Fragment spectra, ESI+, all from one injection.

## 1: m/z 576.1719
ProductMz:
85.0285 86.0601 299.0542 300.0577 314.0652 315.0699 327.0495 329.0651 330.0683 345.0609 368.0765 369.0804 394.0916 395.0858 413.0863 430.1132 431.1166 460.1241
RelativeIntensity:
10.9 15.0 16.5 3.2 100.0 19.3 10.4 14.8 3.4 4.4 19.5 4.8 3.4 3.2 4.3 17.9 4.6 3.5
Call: Ion formula probably C27H30NO13+. A better scan would help confirm this. (p = 0.62). Observed at 2.2 min.
Fragment ions: 430.1132 C21H20NO9+; 413.0863 C21H17O9+; 368.0765 C19H14NO7+; 345.0609 C17H13O8+; 329.0651 C17H13O7+; 327.0495 C17H11O7+; 314.0652 C16H12NO6+; 299.0542 C16H11O6+; 86.0601 C4H8NO+; 85.0285 C4H5O2+

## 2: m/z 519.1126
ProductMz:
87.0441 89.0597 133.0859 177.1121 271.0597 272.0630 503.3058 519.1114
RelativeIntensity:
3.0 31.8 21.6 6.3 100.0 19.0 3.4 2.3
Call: [M+H]+ of C24H22O13; a weak lead is O=C(O)CC(=O)OCC1OC(Oc2cc(O)c3c(=O)cc(-c4ccc(O)cc4)oc3c2)C(O)C(O)C1O or something close to it. (p = 0.66). Observed at 2.3 min.
Fragment ions: 519.1114 precursor; 271.0597 C15H11O5+; 133.0859 C6H13O3+; 89.0597 C4H9O2+
Structure candidates, most likely first: O=C(O)CC(=O)OCC1OC(Oc2cc(O)c3c(=O)cc(-c4ccc(O)cc4)oc3c2)C(O)C(O)C1O as [M+H]+: 7%; Pelargonidin 3-O-(6-O-malonyl-glucoside), O=C(O)CC(=O)OCC1OC(Oc2cc3c(O)cc(O)cc3[o+]c2-c2ccc(O)cc2)C(O)C(O)C1O as [M]+: 6%; none of these: 87%

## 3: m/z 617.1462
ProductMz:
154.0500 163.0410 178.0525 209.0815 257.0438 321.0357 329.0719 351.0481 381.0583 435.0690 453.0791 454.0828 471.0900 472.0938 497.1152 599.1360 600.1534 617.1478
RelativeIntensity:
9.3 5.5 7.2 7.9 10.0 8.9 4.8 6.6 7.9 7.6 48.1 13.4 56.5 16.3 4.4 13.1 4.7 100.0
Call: Likely 2''-O-rhamnosylisoorietin, CC1OC(OC2C(c3c(O)cc4oc(-c5ccc(O)c(O)c5)cc(=O)c4c3O)OC(CO)C(O)C2O)C(O)C(O)C1O or a close isomer (C27H30O15, [M+Na]+). (p = 0.88). Observed at 2.3 min.
Fragment ions: 617.1478 precursor; 599.1360 C27H28NaO14+ loss of H2O; 471.0900 C21H20NaO11+; 453.0791 C21H18NaO10+; 435.0690 C21H16NaO9+; 329.0719 C10H17O12+; 321.0357 C16H10NaO6+; 257.0438 C14H9O5+; 209.0815 C11H13O4+

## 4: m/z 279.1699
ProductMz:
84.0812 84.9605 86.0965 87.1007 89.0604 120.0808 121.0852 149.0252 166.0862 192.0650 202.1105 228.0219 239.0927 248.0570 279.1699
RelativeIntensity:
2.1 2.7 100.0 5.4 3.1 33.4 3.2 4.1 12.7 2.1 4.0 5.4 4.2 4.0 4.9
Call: [M+H]+ of C15H22N2O3; a weak lead is H-Leu-Phe-OH, CC(C)CC(N)C(=O)NC(Cc1ccccc1)C(=O)O or something close to it. (p = 0.51). Observed at 2.3 min.
Fragment ions: 279.1699 precursor; 166.0862 C9H12NO2+; 120.0808 C8H10N+; 86.0965 C5H12N+
Structure candidates for C15H22N2O3 [M+H]+, most likely first: H-Leu-Phe-OH, CC(C)CC(N)C(=O)NC(Cc1ccccc1)C(=O)O: 51%; H-Ile-Phe, CCC(C)C(N)C(=O)NC(Cc1ccccc1)C(=O)O: 6%; none of these: 43%

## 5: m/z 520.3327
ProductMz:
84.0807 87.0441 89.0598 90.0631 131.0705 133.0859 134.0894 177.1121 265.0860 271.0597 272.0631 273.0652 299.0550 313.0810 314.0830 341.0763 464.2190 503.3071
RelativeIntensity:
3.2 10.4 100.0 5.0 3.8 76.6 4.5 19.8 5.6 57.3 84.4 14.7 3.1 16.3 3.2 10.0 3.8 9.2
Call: Likely undecaethylene glycol, OCCOCCOCCOCCOCCOCCOCCOCCOCCOCCOCCO (C22H46O12, [M+NH4]+). (p = 0.75). Observed at 2.3 min.
Fragment ions: 503.3071 C22H47O12+ loss of NH3; 177.1121 C8H17O4+; 133.0859 C6H13O3+; 89.0598 C4H9O2+; 87.0441 C4H7O2+
Structure candidates for C22H46O12 [M+NH4]+, most likely first: undecaethylene glycol, OCCOCCOCCOCCOCCOCCOCCOCCOCCOCCOCCO: 75%; none of these: 25%

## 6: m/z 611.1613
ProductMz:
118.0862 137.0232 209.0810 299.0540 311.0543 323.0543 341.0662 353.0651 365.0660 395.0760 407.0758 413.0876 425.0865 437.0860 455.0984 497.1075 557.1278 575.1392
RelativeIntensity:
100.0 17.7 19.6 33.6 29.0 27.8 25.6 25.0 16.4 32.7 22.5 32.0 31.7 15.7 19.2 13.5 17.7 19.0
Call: Composition C27H31O16+; not identified further. (p = 1.00). Observed at 2.3 min.
Fragment ions: 575.1392 C27H27O14+ loss of 2 H2O; 557.1278 C27H25O13+ loss of 3 H2O; 497.1075 C25H21O11+; 413.0876 C21H17O9+; 353.0651 C19H13O7+; 341.0662 C18H13O7+; 323.0543 C18H11O6+; 311.0543 C17H11O6+; 299.0540 C16H11O6+; 209.0810 C11H13O4+; 137.0232 C7H5O3+

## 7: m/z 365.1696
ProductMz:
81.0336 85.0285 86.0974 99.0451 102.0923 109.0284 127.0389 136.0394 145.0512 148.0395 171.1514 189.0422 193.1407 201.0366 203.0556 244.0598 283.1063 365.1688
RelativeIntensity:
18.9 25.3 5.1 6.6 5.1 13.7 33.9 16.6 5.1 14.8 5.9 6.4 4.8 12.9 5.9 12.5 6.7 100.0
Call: Ion formula probably C18H25N2O6+. A better scan would help confirm this. (p = 0.68). Observed at 2.3 min.
Fragment ions: 365.1688 precursor; 283.1063 C16H15N2O3+ loss of C2H10O3; 203.0556 C8H11O6+; 189.0422 C10H7NO3+•; 148.0395 C8H6NO2+; 136.0394 C7H6NO2+; 127.0389 C6H7O3+; 109.0284 C6H5O2+; 102.0923 C5H12NO+; 99.0451 C5H7O2+; 86.0974 C5H12N+; 85.0285 C4H5O2+; 81.0336 C5H5O+

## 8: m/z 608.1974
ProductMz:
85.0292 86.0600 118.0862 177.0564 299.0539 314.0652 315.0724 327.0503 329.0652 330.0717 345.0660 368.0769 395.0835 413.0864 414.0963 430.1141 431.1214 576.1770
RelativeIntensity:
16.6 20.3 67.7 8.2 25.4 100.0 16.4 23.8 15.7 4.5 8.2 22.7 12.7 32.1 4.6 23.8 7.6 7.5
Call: Ion formula probably C28H34NO14+. A better scan would help confirm this. (p = 0.72). Observed at 2.3 min.
Fragment ions: 430.1141 C21H20NO9+; 413.0864 C21H17O9+; 395.0835 C14H19O13+; 368.0769 C19H14NO7+; 345.0660 C10H17O13+; 329.0652 C17H13O7+; 327.0503 C17H11O7+; 315.0724 C13H15O9+; 314.0652 C16H12NO6+; 299.0539 C16H11O6+; 118.0862 C5H12NO2+; 86.0600 C4H8NO+; 85.0292 C4H5O2+

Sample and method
Organism or sample type: Zea mays with Bacillus subtilis
Acquired on: Q-Exactive
Study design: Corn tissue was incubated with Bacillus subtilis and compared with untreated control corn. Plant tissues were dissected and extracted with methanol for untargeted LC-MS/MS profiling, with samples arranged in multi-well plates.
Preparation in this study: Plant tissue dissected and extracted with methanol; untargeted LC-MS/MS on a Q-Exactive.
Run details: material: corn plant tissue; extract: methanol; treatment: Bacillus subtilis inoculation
Title: Corn-Bacillus Interaction V
